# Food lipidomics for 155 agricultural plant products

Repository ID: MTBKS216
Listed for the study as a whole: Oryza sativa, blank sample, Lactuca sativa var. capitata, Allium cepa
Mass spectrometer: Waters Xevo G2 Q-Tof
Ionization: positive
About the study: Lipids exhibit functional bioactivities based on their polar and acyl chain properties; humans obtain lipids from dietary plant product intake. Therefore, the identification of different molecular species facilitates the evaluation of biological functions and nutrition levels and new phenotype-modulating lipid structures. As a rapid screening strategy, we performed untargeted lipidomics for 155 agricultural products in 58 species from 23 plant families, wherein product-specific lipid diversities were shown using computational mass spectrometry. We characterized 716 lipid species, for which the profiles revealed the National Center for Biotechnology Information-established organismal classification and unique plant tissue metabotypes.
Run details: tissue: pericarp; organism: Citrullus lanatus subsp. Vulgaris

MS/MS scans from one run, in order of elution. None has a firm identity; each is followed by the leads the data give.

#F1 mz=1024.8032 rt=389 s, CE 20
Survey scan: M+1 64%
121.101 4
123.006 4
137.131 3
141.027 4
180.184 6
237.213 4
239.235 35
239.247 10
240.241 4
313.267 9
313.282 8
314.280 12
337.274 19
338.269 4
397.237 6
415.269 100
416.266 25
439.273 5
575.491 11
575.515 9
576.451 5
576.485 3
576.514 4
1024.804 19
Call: Composition C59H110NO12+; not identified further. Likely class: Organooxygen compounds. A better scan would help confirm this.
Peaks: 1024.804 = precursor | 576.514 = C33H70NO6+ | 576.451 = C31H62NO8+ | 575.491 = C33H67O7+ | 416.266 = C21H38NO7+ | 415.269 = C22H39O7+ | 397.237 = C25H33O4+ | 337.274 = C21H37O3+ | 239.235 = C16H31O+

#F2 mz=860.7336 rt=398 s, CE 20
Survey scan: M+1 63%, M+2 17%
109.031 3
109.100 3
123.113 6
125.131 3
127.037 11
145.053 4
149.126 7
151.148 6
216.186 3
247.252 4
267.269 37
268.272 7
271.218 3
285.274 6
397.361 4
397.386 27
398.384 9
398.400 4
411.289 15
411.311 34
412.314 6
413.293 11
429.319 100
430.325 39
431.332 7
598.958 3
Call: Tentatively CCCCCCCCCCCCCCCCCC(=O)OCC1OC(OC2CCC3(C)C(=CCC4C3CCC3(C)C(C(C)CCC(CC)C(C)C)CCC43)C2)C(O)C(O)C1O or a related isomer (C53H94O7, [M+NH4]+).
Chance of each structure for C53H94O7 [M+NH4]+: CCCCCCCCCCCCCCCCCC(=O)OCC1OC(OC2CCC3(C)C(=CCC4C3CCC3(C)C(C(C)CCC(CC)C(C)C)CCC43)C2)C(O)C(O)C1O (18%) | something else (82%)
Peaks: 411.311 = C24H43O5+ | 411.289 = C27H39O3+ | 397.386 = C29H49+ | 267.269 = C18H35O+ | 151.148 = C11H19+

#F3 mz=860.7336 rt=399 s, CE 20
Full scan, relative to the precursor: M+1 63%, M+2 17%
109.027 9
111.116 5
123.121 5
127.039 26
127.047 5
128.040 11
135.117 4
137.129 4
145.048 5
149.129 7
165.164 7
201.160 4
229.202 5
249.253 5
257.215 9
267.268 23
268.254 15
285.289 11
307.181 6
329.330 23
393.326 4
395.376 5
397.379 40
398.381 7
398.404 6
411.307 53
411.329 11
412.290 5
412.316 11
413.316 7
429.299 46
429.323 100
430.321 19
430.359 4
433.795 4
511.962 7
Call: Tentative composition C53H98NO7+. Likely class: Steroids and steroid derivatives.
Peaks: 429.323 = C24H45O6+ | 429.299 = C27H41O4+ | 413.316 = C31H41+ | 411.329 = C28H43O2+ | 398.404 = C25H52NO2+ | 397.379 = C29H49+ | 267.268 = C18H35O+ | 165.164 = C12H21+ | 145.048 = C6H9O4+ | 135.117 = C10H15+ | 127.039 = C6H7O3+ | 111.116 = C8H15+ | 109.027 = C6H5O2+

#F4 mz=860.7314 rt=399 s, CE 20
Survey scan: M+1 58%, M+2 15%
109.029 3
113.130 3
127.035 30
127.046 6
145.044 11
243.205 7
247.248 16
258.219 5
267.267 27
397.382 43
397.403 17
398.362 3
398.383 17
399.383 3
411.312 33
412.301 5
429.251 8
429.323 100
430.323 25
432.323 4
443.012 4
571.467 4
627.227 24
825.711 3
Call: Likely CCCCCCCCCCCCCCCCCC(=O)OCC1OC(OC2CCC3(C)C(=CCC4C3CCC3(C)C(C(C)CCC(CC)C(C)C)CCC43)C2)C(O)C(O)C1O or a close isomer (C53H94O7, [M+NH4]+). Likely class: Steroids and steroid derivatives.
Chance of each structure for C53H94O7 [M+NH4]+: CCCCCCCCCCCCCCCCCC(=O)OCC1OC(OC2CCC3(C)C(=CCC4C3CCC3(C)C(C(C)CCC(CC)C(C)C)CCC43)C2)C(O)C(O)C1O (43%) | CCCCCCCCCCCCCCCCCCCC(=O)OCC1OC(OC2CCC3(C)C(=CCC4C3CCC3(C)C(C(C)CCCC(C)C)CCC43)C2)C(O)C(O)C1O (4%) | something else (53%)
Peaks: 571.467 = C37H63O4+ | 429.323 = C24H45O6+ | 412.301 = C30H38N+ | 411.312 = C24H43O5+ | 397.403 = C26H53O2+ | 397.382 = C29H49+ | 267.267 = C18H35O+

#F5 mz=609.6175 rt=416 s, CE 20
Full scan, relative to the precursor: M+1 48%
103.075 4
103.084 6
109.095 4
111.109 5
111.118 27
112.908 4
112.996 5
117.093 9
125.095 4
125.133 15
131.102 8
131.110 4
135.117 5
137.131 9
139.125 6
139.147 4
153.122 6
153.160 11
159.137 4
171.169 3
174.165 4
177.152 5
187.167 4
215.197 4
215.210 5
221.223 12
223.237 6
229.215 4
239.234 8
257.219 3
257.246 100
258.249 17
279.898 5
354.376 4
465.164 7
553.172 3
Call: Tentative formulas, best first: C40H81O3+ 0.51. If right, neutral C40H80O3, [M+H]+. Assuming C40H81O3+: fragments: 257.246 C16H33O2+, 239.234 C16H31O+, 187.167 C11H23O2+, 159.137 C9H19O2+, 139.147 C10H19+, 137.131 C10H17+, 135.117 C10H15+, 125.133 C9H17+, 111.118 C8H15+, 103.075 C5H11O2+.

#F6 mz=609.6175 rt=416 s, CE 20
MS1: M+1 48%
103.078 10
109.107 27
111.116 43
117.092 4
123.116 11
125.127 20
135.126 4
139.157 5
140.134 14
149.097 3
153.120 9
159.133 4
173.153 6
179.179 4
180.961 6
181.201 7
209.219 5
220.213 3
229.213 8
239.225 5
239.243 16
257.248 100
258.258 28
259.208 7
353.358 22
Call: Low-mass fragments fit 111.116 C8H15+. Tentative formulas, best first: C40H81O3+ 0.48.

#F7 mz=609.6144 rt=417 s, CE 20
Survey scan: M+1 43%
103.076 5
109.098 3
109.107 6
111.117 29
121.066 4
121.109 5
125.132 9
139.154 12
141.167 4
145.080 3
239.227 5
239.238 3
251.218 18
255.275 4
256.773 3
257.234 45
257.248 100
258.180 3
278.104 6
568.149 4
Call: Low-mass fragments fit 125.132 C9H17+, 111.117 C8H15+.

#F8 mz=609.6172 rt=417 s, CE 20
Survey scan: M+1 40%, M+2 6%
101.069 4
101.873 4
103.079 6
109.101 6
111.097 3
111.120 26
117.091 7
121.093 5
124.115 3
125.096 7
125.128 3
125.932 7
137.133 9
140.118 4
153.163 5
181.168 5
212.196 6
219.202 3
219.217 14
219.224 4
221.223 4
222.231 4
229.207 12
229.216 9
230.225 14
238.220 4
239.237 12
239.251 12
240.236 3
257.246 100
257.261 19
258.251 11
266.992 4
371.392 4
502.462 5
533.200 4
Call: Low-mass fragments fit 137.133 C10H17+. Tentative formulas, best first: C40H81O3+ 0.33.

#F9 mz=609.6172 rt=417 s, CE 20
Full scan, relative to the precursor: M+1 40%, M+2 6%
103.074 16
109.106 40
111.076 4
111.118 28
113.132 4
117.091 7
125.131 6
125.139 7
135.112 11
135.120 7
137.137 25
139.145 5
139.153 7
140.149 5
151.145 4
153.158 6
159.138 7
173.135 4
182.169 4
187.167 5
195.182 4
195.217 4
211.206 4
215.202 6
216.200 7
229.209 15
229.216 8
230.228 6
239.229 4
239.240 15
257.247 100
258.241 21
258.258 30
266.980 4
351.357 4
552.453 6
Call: Low-mass fragments fit 125.131 C9H17+, 111.118 C8H15+.

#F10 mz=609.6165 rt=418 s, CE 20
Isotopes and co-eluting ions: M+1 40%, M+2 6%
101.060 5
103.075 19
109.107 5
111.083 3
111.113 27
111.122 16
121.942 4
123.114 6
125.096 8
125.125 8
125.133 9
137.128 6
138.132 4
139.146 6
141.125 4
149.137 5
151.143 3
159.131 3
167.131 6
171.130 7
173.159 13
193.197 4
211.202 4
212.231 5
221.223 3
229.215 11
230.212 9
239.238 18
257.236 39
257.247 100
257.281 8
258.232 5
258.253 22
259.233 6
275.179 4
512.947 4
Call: Low-mass fragments fit 139.146 C10H19+, 125.133 C9H17+.

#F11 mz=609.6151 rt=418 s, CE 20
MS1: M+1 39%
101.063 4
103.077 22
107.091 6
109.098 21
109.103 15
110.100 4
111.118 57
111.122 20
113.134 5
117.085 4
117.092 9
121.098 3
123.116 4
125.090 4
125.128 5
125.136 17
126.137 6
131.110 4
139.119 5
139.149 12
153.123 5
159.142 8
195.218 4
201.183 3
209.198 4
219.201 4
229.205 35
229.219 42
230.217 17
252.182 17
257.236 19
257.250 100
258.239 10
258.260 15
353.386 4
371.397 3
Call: Low-mass fragments fit 139.149 C10H19+, 111.118 C8H15+. Tentative formulas, best first: C40H81O3+ 0.35.

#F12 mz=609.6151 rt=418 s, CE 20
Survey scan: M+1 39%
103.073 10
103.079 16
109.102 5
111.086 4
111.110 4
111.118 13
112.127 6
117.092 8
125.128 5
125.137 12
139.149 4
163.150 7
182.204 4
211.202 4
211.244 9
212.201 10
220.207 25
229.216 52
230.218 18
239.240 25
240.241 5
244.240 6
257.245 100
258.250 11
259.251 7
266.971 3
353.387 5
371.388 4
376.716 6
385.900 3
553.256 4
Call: Tentative formulas, best first: C40H81O3+ 0.62. If right, neutral C40H80O3, [M+H]+. Assuming C40H81O3+: peaks explained: 257.245 C16H33O2+, 239.240 C16H31O+, 229.216 C14H29O2+, 163.150 C12H19+, 117.092 C6H13O2+, 111.118 C8H15+, 109.102 C8H13+.

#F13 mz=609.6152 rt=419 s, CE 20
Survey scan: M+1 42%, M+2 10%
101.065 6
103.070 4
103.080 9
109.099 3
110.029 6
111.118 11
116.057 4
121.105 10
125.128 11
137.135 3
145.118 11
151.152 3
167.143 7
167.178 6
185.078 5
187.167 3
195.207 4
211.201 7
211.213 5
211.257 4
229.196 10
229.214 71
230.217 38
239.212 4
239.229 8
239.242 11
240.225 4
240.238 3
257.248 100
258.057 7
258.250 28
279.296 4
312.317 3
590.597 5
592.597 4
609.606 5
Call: Low-mass fragments fit 167.178 C12H23+, 111.118 C8H15+.

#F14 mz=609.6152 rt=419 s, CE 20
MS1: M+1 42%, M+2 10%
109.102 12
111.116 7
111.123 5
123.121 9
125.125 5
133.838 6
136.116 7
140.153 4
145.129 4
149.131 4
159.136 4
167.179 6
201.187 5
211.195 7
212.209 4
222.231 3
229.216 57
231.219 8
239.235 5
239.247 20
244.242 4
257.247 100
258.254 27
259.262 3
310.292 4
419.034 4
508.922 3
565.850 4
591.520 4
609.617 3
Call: Tentative formulas, best first: C40H81O3+ 0.63. If right, neutral C40H80O3, [M+H]+. Assuming C40H81O3+: peaks explained: 257.247 C16H33O2+, 239.235 C16H31O+, 229.216 C14H29O2+, 201.187 C12H25O2+, 167.179 C12H23+, 149.131 C11H17+, 111.116 C8H15+, 109.102 C8H13+.

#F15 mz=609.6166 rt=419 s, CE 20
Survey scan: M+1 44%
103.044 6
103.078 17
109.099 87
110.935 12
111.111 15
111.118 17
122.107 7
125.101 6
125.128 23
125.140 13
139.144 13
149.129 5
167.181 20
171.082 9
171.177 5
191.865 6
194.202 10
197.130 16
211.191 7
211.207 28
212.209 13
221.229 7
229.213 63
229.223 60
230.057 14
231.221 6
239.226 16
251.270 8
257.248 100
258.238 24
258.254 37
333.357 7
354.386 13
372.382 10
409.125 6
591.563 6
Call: Low-mass fragments fit 167.181 C12H23+, 111.118 C8H15+.

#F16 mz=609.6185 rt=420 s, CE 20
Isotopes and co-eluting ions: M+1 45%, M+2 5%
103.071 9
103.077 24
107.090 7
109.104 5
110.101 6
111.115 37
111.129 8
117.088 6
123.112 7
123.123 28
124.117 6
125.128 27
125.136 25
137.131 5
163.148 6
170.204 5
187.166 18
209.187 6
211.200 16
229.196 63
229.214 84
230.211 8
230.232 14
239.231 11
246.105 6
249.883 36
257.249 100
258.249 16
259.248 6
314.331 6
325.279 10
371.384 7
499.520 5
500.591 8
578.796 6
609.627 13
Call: Tentative formulas, best first: C40H81O3+ 0.57. If right, neutral C40H80O3, [M+H]+. Assuming C40H81O3+: assigned ions: 371.384 C24H51O2+, 257.249 C16H33O2+, 229.214 C14H29O2+, 163.148 C12H19+, 137.131 C10H17+, 111.115 C8H15+, 103.077 C5H11O2+.
